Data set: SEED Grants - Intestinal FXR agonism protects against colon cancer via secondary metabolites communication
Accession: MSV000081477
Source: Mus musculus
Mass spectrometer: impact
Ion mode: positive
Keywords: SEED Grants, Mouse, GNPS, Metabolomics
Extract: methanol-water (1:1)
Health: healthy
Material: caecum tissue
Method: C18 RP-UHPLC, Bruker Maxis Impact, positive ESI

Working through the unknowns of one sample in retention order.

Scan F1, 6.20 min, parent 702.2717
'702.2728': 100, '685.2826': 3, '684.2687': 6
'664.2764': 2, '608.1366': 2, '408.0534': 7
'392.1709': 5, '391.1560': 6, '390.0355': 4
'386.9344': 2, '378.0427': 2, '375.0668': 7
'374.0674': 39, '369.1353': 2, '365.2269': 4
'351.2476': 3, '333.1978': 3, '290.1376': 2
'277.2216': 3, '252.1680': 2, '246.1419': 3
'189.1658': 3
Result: Unknown.

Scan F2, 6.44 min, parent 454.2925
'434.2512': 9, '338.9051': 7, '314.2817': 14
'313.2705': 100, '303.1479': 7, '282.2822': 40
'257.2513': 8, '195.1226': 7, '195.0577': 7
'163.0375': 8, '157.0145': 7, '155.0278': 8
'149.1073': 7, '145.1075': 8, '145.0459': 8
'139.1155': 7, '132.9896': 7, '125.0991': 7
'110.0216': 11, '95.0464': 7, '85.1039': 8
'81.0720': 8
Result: Composition C21H45NO7P+; not identified further.

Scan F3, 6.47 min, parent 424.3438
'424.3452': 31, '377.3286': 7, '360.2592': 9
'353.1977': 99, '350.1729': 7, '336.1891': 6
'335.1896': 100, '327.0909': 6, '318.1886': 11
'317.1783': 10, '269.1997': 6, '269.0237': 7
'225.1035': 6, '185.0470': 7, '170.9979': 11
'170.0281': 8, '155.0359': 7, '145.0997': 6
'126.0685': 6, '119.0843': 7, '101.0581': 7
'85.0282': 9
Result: Best ion formula, uncertain: C25H46NO4+. A better scan would help confirm this. Some main peaks are unassigned, so the spectrum may be mixed.

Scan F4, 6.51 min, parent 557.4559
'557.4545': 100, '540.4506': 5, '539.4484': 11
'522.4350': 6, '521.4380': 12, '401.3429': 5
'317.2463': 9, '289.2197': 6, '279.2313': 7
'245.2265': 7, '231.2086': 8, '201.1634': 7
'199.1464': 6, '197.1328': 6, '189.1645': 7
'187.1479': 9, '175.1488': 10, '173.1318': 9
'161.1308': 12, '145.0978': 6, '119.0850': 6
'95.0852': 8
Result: Best ion formula, uncertain: C36H61O4+. A better scan would help confirm this.

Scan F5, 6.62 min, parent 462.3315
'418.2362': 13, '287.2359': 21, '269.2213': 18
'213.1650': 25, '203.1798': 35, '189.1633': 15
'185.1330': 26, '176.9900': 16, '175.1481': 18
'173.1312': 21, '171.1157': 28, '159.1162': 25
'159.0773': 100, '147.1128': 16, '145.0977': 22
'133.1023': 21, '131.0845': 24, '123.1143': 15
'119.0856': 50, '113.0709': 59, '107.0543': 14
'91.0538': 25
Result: Ion C26H44N3O4+, likely [M+H]+ of C26H43N3O4; structure open. Likely class: Carboxylic acids and derivatives. Confidence 0.90.
Peak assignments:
- m/z 91.0538 C7H7+
- m/z 113.0709 C5H9N2O+
- m/z 119.0856 C9H11+
- m/z 131.0845 C10H11+
- m/z 145.0977 C6H13N2O2+
- m/z 147.1128 C6H15N2O2+
- m/z 159.1162 C12H15+
- m/z 171.1157 C13H15+
- m/z 173.1312 C13H17+
- m/z 175.1481 C13H19+
- m/z 185.1330 C14H17+
- m/z 189.1633 C14H21+
- m/z 203.1798 C15H23+
- m/z 269.2213 C15H29N2O2+
- m/z 287.2359 C20H31O+

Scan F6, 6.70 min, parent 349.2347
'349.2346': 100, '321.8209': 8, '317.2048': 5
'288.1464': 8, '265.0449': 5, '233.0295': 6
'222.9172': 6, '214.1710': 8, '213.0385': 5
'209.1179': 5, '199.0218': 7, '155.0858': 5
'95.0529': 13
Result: Best ion formula, uncertain: C19H34NaO4+. This ion alone may not settle the call.

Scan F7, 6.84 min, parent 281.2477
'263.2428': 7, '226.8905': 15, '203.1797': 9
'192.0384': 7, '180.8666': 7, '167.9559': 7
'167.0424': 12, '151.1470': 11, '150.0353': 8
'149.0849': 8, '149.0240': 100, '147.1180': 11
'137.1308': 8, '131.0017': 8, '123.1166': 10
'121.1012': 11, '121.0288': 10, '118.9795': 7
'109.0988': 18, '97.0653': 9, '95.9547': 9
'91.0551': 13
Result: Best ion formula, uncertain: C18H33O2+. Some main peaks are unassigned, so the spectrum may be mixed.

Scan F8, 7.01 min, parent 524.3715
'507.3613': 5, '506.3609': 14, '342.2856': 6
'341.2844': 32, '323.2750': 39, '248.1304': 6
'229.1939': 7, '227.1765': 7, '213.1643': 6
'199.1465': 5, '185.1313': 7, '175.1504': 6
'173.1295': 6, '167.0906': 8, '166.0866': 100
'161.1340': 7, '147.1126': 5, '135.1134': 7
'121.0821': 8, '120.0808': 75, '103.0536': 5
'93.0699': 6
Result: [M+H]+ of C33H49NO4, probably phenylalaninolithocholic acid, CC(CCC(=O)NC(Cc1ccccc1)C(=O)O)C1CCC2C3CCC4CC(O)CCC4(C)C3CCC12C. Likely class: Steroids and steroid derivatives. Confidence 0.70.
Ranked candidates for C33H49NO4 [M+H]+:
- phenylalaninolithocholic acid, CC(CCC(=O)NC(Cc1ccccc1)C(=O)O)C1CCC2C3CCC4CC(O)CCC4(C)C3CCC12C 70%
- something else 30%
Peak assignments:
- m/z 93.0699 C7H9+ (piece *Cc1ccccc1)
- m/z 103.0536 C8H7+
- m/z 120.0808 C8H10N+ phenylalanine immonium
- m/z 166.0866 C9H12NO2+ (piece *NC(Cc1ccccc1)C(=O)O)
- m/z 185.1313 C14H17+
- m/z 213.1643 C16H21+
- m/z 229.1939 C17H25+
- m/z 341.2844 C24H37O+
- m/z 506.3609 C33H48NO3+ (H2O lost)

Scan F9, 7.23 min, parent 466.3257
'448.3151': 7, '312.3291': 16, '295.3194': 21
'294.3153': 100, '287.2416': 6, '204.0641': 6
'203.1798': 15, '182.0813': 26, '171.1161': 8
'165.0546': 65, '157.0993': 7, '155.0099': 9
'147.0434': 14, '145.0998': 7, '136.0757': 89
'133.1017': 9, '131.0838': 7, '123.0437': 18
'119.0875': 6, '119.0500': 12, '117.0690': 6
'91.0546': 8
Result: By mass alone: 171.1161 C13H15+, 136.0757 C8H10NO+, 123.0437 C7H7O2+, 117.0690 C9H9+, 91.0546 C7H7+.

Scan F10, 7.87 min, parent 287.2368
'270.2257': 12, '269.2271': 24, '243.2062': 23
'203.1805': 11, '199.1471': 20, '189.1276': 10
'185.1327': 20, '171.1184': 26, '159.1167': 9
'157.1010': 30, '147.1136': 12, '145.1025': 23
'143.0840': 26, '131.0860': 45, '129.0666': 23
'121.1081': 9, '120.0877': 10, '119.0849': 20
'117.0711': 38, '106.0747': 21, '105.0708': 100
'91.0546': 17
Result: Composition C20H31O+; not identified further. A better scan would help confirm this.

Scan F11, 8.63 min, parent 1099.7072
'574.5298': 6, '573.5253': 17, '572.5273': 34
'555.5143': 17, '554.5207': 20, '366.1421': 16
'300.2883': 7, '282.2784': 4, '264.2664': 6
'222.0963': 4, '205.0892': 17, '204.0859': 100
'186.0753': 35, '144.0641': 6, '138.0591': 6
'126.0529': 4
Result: Best ion formula, uncertain: C54H103N2O20+. Confidence 0.75.
Peak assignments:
- m/z 186.0753 C8H12NO4+
- m/z 204.0859 C8H14NO5+
- m/z 222.0963 C8H16NO6+
- m/z 282.2784 C18H36NO+
- m/z 300.2883 C18H38NO2+
- m/z 366.1421 C17H22N2O7+•

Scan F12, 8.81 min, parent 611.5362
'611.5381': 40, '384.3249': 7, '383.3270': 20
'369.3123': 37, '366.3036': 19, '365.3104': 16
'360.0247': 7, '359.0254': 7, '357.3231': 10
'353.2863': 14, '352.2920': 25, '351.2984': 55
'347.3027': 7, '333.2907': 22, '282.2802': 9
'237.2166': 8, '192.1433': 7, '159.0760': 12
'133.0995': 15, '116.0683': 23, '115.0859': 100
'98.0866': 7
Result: Tentatively CCCCCCCCCCCCCC(=O)OC(CCCCCCCC)CCCCCCCC(=O)NC(CCCN)C(=O)O or a related isomer (C36H70N2O5, [M+H]+).

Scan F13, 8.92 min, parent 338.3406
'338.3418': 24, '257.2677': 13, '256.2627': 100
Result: Ion C22H44NO+, likely [M+H]+ of C22H43NO; structure open. Likely class: Fatty Acyls. A better scan would help confirm this. Confidence 0.82.
Peak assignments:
- m/z 256.2627 C16H34NO+ (C6H10 lost)
- m/z 338.3418 C22H44NO+ precursor

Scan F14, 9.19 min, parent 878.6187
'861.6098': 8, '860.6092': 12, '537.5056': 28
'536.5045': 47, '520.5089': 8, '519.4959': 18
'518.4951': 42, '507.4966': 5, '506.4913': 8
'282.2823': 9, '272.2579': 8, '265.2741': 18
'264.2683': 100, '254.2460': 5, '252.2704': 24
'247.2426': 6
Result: Tentatively the lipid Hex2Cer 34:1;O3 (C46H87NO14, [M+H]+). Confidence 0.87.
Peak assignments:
- m/z 247.2426 C18H31+
- m/z 264.2683 C18H34N+
- m/z 272.2579 C16H34NO2+
- m/z 506.4913 C33H64NO2+
- m/z 520.5089 C34H66NO2+
- m/z 536.5045 C34H66NO3+
- m/z 860.6092 C46H86NO13+ (H2O lost)

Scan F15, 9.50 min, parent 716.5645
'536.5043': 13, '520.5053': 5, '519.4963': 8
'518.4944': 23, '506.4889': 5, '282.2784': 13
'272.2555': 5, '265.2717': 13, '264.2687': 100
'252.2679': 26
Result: Probably HexCer 34:1;O3, C40H77NO9, as [M+H]+. Confidence 0.72.
Peak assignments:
- m/z 252.2679 C17H34N+
- m/z 264.2687 C18H34N+
- m/z 282.2784 C18H36NO+
- m/z 536.5043 C34H66NO3+
